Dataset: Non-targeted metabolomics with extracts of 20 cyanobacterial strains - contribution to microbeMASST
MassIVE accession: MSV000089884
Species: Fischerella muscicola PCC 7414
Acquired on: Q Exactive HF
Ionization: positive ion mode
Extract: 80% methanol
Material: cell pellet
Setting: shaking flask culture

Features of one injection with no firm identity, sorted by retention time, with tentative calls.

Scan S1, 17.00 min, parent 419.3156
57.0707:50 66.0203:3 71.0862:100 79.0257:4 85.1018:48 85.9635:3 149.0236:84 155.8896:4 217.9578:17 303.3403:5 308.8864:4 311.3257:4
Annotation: Fragments with one fitting formula: 85.1018 C6H13+, 71.0862 C5H11+. No formula scored well. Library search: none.

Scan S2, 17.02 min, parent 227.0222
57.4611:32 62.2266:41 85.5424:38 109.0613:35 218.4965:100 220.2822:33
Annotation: Likely inorganic or metal-containing ion. This scan alone may not settle the call.

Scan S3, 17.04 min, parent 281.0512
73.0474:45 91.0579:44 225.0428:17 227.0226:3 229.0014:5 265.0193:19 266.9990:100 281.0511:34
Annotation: Likely siloxane background ion.
